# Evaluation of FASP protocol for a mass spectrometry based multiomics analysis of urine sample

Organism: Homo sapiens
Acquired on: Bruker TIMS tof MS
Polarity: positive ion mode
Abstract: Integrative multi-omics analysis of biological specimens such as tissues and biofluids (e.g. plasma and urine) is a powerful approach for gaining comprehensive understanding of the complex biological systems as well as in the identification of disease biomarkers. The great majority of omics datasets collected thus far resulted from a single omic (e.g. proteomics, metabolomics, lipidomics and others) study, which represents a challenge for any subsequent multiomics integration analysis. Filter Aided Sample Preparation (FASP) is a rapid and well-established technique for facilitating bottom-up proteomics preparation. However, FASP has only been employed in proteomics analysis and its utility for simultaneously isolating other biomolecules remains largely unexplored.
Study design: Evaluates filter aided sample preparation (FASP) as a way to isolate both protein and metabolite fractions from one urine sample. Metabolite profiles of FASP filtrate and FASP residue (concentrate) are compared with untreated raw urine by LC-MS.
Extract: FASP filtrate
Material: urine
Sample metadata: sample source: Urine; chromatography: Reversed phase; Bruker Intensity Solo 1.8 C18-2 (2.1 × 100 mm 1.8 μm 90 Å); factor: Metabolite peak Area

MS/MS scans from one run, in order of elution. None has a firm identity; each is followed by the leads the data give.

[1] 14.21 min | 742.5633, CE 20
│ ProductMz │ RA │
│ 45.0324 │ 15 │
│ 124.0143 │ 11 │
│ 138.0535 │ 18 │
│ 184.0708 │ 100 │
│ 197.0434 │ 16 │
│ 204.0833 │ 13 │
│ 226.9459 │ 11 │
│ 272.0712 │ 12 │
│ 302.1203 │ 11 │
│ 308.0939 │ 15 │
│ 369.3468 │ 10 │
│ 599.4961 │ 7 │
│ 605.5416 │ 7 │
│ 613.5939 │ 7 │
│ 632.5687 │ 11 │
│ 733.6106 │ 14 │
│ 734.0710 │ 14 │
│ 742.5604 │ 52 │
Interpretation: By mass alone: 45.0324 C2H5O+. Tentative formulas, best first: C42H81NO7P+, score 0.16. The spectrum may be mixed.

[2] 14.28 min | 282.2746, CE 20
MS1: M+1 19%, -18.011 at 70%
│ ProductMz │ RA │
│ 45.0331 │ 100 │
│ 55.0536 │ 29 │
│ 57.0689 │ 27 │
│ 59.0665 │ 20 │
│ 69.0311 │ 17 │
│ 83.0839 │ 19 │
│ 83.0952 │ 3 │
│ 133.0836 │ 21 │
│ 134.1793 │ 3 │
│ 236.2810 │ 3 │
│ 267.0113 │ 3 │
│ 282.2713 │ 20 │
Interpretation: By mass alone: 83.0839 C6H11+, 57.0689 C4H9+, 55.0536 C4H7+, 45.0331 C2H5O+. Tentative formulas, best first: C18H36NO+, score 0.38.

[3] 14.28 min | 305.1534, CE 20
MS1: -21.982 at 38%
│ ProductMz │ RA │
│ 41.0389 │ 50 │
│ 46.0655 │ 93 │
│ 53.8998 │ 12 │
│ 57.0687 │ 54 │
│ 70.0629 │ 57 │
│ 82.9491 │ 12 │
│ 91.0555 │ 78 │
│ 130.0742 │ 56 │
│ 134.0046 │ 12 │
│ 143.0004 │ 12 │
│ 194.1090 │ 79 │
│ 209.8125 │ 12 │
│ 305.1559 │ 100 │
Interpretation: By mass alone: 70.0629 C4H8N+, 57.0687 C4H9+, 46.0655 C2H8N+, 41.0389 C3H5+. Possible markers: 70.0629 (proline immonium).
